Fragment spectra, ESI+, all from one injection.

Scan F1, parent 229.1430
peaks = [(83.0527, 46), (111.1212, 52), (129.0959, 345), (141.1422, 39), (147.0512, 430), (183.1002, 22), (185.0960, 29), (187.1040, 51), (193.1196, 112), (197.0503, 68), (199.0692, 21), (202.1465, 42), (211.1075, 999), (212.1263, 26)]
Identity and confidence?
Best ion formula, uncertain: C12H21O4+. A better scan would help confirm this. Some main peaks are unassigned, so the spectrum may be mixed. RT 10.3 min.

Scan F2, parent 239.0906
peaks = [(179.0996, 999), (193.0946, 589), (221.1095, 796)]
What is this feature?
Best ion formula, uncertain: C12H15O5+. A better scan would help confirm this. Some main peaks are unassigned, so the spectrum may be mixed. RT 10.3 min.

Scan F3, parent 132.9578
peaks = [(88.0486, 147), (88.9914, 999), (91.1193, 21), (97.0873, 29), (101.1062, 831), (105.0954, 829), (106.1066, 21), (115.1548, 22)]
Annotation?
Likely inorganic or metal-containing ion. A better scan would help confirm this. RT 10.3 min.

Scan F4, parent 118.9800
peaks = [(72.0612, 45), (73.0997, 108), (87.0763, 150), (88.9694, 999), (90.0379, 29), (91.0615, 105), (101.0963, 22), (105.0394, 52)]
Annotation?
Likely inorganic or metal-containing ion. A better scan would help confirm this. RT 10.3 min.

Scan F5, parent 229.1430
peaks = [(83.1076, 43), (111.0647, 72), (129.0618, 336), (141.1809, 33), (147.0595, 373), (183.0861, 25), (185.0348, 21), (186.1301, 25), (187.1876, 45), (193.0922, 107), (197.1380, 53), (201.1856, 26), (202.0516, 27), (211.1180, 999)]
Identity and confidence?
Best ion formula, uncertain: C12H21O4+. A better scan would help confirm this. Some main peaks are unassigned, so the spectrum may be mixed. RT 10.3 min.

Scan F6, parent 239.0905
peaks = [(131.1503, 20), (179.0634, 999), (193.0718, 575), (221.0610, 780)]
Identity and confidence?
Composition C12H15O5+; not identified further. A better scan would help confirm this. Some main peaks are unassigned, so the spectrum may be mixed. RT 10.3 min.

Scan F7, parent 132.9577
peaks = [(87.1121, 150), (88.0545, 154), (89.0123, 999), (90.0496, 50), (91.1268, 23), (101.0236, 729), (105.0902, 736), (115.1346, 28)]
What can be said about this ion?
Likely inorganic or metal-containing ion. A better scan would help confirm this. RT 10.3 min.

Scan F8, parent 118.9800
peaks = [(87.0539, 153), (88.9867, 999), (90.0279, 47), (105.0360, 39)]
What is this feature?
Likely inorganic or metal-containing ion. A better scan would help confirm this. RT 10.3 min.

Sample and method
Organism: Homo sapiens
MS platform: LTQ Orbitrap Velos (Thermo Scientific)
Material: maternal plasma
Data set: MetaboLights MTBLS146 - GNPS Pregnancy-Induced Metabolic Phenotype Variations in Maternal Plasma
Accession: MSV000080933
